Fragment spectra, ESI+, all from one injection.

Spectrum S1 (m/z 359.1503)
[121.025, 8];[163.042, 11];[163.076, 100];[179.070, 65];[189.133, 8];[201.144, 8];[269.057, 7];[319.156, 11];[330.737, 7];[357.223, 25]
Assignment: Likely formula C20H22O6 ([M+H]+, ion C20H23O6+). This scan alone may not settle the call. RT = 316 s.
Peak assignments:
  163.076: C10H11O2+
  179.070: C10H11O3+

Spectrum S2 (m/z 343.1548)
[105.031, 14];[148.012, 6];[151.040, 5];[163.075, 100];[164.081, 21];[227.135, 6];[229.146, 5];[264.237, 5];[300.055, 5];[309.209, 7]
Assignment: [M+H]+ of C20H22O5; best candidate, uncertain: Di(propylene glycol) dibenzoate, CC(COCC(C)OC(=O)c1ccccc1)OC(=O)c1ccccc1. RT = 310 s.
Ranked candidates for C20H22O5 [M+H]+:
  0.63 Di(propylene glycol) dibenzoate, CC(COCC(C)OC(=O)c1ccccc1)OC(=O)c1ccccc1
  0.04 2-(2-benzoyloxypropoxy)propyl benzoate, CC(COC(=O)c1ccccc1)OCC(C)OC(=O)c1ccccc1
  0.33 other
Peak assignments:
  151.040: C8H7O3+
  163.075: C10H11O2+

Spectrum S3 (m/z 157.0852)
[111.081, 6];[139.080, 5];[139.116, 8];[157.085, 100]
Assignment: Best ion formula, uncertain: C8H13O3+. RT = 297 s

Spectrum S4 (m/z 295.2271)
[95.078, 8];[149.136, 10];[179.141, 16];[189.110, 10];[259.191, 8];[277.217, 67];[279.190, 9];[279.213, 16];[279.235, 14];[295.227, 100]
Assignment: Best ion formula, uncertain: C18H31O3+. RT = 317 s.
Peak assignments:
  179.141: C12H19O+
  277.217: C18H29O2+ (loss of H2O)
  295.227: precursor

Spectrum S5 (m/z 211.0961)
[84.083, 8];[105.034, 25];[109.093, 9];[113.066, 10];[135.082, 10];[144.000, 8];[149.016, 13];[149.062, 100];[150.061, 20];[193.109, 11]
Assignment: Composition C11H15O4+; not identified further. This scan alone may not settle the call. Much of the strong signal is not assigned to this ion. RT = 304 s

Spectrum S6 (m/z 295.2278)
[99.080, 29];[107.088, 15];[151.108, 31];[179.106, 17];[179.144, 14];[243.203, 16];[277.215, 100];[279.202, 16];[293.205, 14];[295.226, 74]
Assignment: Best ion formula, uncertain: C18H31O3+. RT = 299 s.
Peak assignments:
  99.080: C6H11O+
  179.106: C11H15O2+
  179.144: C12H19O+
  277.215: C18H29O2+ (loss of H2O)
  295.226: precursor

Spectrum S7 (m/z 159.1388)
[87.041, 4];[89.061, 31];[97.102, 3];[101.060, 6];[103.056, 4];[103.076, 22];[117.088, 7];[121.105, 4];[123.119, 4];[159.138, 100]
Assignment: Likely formula C9H18O2 ([M+H]+, ion C9H19O2+). This scan alone may not settle the call. RT = 302 s.
Ranked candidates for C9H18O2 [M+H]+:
  0.08 7-methyloctanoic acid, CC(C)CCCCCC(=O)O
  0.05 Perlargonic acid, CCCCCCCCC(=O)O
  0.04 4-Methyl-octanoic Acid, CCCCC(C)CCC(=O)O
  0.03 2-methyloctanoic acid, CCCCCCC(C)C(=O)O
  0.03 6-methyloctanoic acid, CCC(C)CCCCC(=O)O
  0.77 other
Peak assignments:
  97.102: C7H13+ (loss of C2H6O2)
  101.060: C5H9O2+ (loss of C4H10)
  103.076: C5H11O2+ (loss of C4H8)
  159.138: precursor

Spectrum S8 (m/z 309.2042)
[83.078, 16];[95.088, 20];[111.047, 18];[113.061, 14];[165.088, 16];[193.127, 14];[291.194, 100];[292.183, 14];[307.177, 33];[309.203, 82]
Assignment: Best ion formula, uncertain: C18H29O4+. This scan alone may not settle the call. RT = 310 s

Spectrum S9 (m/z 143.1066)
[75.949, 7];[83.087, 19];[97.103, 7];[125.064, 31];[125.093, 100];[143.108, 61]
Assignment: Likely formula C8H14O2 ([M+H]+, ion C8H15O2+). RT = 310 s

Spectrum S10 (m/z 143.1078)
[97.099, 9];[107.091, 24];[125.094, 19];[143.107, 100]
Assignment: Composition C8H15O2+; not identified further. This scan alone may not settle the call. RT = 302 s

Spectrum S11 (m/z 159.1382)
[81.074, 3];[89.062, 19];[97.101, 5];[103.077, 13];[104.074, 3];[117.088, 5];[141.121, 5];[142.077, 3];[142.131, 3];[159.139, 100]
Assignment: Likely formula C9H18O2 ([M+H]+, ion C9H19O2+). RT = 304 s

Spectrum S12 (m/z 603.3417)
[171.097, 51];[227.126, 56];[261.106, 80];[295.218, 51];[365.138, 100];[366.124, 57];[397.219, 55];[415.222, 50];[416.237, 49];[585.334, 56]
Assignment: Best ion formula, uncertain: C30H51O12+. This scan alone may not settle the call. Much of the strong signal is not assigned to this ion. RT = 315 s

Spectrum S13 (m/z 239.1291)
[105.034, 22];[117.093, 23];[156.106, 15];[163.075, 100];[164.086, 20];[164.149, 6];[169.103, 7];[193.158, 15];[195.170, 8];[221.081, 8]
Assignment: Likely formula C13H18O4 ([M+H]+, ion C13H19O4+). Likely class: Benzene and substituted derivatives. This scan alone may not settle the call. RT = 312 s.
Ranked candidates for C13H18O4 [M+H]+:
  0.29 1-(2-hydroxypropoxy)propan-2-yl benzoate, CC(O)COCC(C)OC(=O)c1ccccc1
  0.06 1-(1-hydroxypropan-2-yloxy)propan-2-yl benzoate, CC(CO)OCC(C)OC(=O)c1ccccc1
  0.65 other
Peak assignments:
  105.034: C7H5O+
  163.075: C10H11O2+ (loss of C3H8O2)

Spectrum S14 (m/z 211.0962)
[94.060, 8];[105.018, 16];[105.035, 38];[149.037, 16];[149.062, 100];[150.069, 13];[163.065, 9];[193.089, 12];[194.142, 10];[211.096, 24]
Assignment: Best ion formula, uncertain: C11H15O4+. RT = 302 s

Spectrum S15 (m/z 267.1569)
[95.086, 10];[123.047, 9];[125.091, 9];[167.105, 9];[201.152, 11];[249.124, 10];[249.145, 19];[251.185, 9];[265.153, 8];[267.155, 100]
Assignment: Precursor loses H2O to 249.145. Small ions: 95.086 C7H11+. No confident formula. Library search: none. RT = 311 s

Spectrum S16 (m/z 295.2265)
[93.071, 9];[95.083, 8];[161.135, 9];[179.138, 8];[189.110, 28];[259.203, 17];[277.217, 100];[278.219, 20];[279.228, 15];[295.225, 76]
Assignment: Composition C18H31O3+; not identified further. RT = 314 s.
Peak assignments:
  93.071: C7H9+
  259.203: C18H27O+ (loss of 2 H2O)
  277.217: C18H29O2+ (loss of H2O)
  295.225: precursor

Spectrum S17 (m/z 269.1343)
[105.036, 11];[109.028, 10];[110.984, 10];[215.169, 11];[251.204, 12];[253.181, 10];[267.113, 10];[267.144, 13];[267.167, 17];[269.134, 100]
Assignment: No confident formula. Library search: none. RT = 302 s

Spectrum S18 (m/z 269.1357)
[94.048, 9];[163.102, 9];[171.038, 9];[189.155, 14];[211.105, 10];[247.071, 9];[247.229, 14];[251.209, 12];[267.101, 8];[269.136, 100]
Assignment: Best ion formula, uncertain: C12H22NaO5+. This ion alone may not settle the call. RT = 300 s

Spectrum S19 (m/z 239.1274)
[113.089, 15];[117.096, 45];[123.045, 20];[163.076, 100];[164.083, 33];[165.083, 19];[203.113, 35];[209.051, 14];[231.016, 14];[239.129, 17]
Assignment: Composition C13H19O4+; not identified further. This scan alone may not settle the call. RT = 317 s

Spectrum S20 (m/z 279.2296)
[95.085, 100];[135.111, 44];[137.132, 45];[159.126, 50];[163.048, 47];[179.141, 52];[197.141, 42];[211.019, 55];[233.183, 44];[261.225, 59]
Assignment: Small ions: 135.111 C5H15N2O2+. No confident formula. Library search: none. RT = 305 s

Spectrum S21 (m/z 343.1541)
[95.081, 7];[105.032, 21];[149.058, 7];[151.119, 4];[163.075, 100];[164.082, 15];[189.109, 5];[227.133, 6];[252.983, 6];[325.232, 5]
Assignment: [M+H]+ of C20H22O5; best candidate, uncertain: Di(propylene glycol) dibenzoate, CC(COCC(C)OC(=O)c1ccccc1)OC(=O)c1ccccc1. Likely class: Benzene and substituted derivatives. RT = 309 s.
Ranked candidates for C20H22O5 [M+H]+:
  0.54 Di(propylene glycol) dibenzoate, CC(COCC(C)OC(=O)c1ccccc1)OC(=O)c1ccccc1
  0.06 2-(2-benzoyloxypropoxy)propyl benzoate, CC(COC(=O)c1ccccc1)OCC(C)OC(=O)c1ccccc1
  0.06 3-(3-benzoyloxypropoxy)propyl benzoate, O=C(OCCCOCCCOC(=O)c1ccccc1)c1ccccc1
  0.34 other
Peak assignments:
  105.032: C7H5O+
  149.058: C9H9O2+
  163.075: C10H11O2+

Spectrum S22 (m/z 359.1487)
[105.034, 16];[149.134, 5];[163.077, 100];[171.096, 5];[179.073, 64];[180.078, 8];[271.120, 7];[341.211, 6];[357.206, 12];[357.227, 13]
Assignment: Likely formula C20H22O6 ([M+H]+, ion C20H23O6+). RT = 314 s.
Peak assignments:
  105.034: C7H5O+
  163.077: C10H11O2+
  271.120: C13H19O6+ (loss of C7H4)

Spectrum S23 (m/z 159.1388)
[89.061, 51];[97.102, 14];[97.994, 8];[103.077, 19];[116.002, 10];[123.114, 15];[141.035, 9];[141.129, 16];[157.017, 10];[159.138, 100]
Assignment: Likely formula C9H18O2 ([M+H]+, ion C9H19O2+). RT = 306 s.
Ranked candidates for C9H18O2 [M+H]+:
  0.26 Perlargonic acid, CCCCCCCCC(=O)O
  0.03 Methyl n-octanoate, CCCCCCCC(=O)OC
  0.71 other
Peak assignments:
  97.102: C7H13+ (loss of C2H6O2)
  103.077: C5H11O2+ (loss of C4H8)
  141.129: C9H17O+ (loss of H2O)
  159.138: precursor

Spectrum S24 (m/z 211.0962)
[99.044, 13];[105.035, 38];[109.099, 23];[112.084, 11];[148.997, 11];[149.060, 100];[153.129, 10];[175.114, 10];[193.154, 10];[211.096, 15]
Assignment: [M+H]+ of C11H14O4, probably 2-(2-Hydroxyethoxy)ethyl benzoate, O=C(OCCOCCO)c1ccccc1. Likely class: Benzene and substituted derivatives. This scan alone may not settle the call. RT = 305 s.
Ranked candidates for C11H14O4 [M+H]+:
  0.77 2-(2-Hydroxyethoxy)ethyl benzoate, O=C(OCCOCCO)c1ccccc1
  0.23 other
Peak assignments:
  99.044: C5H7O2+
  149.060: C9H9O2+ (piece *CCOC(=O)c1ccccc1)
  211.096: precursor

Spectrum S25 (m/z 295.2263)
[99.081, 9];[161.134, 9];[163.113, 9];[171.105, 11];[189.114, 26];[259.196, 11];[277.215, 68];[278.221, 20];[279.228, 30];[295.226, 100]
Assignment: Best ion formula, uncertain: C18H31O3+. RT = 313 s

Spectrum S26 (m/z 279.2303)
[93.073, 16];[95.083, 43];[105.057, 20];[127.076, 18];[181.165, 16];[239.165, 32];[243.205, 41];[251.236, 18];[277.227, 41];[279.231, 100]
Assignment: Best ion formula, uncertain: C18H31O2+. This scan alone may not settle the call. RT = 312 s

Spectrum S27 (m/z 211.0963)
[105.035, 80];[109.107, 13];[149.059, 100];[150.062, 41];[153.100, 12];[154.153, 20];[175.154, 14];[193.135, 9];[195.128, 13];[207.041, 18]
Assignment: [M+H]+ of C11H14O4, probably 2-(2-Hydroxyethoxy)ethyl benzoate, O=C(OCCOCCO)c1ccccc1. Likely class: Benzene and substituted derivatives. This scan alone may not settle the call. RT = 301 s.
Ranked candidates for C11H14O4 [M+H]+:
  0.76 2-(2-Hydroxyethoxy)ethyl benzoate, O=C(OCCOCCO)c1ccccc1
  0.24 other
Peak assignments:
  105.035: C7H5O+ benzoyl
  149.059: C9H9O2+ (piece *CCOC(=O)c1ccccc1)

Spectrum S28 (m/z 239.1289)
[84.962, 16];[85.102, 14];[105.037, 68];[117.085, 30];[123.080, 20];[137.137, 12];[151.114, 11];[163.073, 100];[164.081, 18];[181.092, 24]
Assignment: Composition C13H19O4+; not identified further. This scan alone may not settle the call. RT = 309 s

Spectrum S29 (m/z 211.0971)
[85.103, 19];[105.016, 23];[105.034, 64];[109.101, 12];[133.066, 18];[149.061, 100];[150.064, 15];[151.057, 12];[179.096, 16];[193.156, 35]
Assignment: [M+H]+ of C11H14O4, probably 2-(2-Hydroxyethoxy)ethyl benzoate, O=C(OCCOCCO)c1ccccc1. Likely class: Benzene and substituted derivatives. This scan alone may not settle the call. RT = 298 s.
Ranked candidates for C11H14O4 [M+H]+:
  0.74 2-(2-Hydroxyethoxy)ethyl benzoate, O=C(OCCOCCO)c1ccccc1
  0.26 other
Peak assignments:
  105.016: C3H5O4+
  105.034: C7H5O+ benzoyl
  109.101: C8H13+
  133.066: C9H9O+ (loss of C2H6O3)
  149.061: C9H9O2+ (piece *CCOC(=O)c1ccccc1)

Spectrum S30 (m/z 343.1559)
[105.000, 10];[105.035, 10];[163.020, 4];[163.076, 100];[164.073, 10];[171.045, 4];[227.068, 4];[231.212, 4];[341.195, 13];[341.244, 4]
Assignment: [M+H]+ of C20H22O5; a weak lead is Di(propylene glycol) dibenzoate, CC(COCC(C)OC(=O)c1ccccc1)OC(=O)c1ccccc1 or something close to it. RT = 316 s.
Ranked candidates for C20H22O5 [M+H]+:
  0.43 Di(propylene glycol) dibenzoate, CC(COCC(C)OC(=O)c1ccccc1)OC(=O)c1ccccc1
  0.57 other
Peak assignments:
  163.076: C10H11O2+

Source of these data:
Source given for the study: environmental samples
MS platform: maXis
This injection: material: soil swab near human cadaver; setting: semi-arid steppe facility; treatment: cadaver decomposition; method: reverse phase C18, positive ESI, maXis II
Data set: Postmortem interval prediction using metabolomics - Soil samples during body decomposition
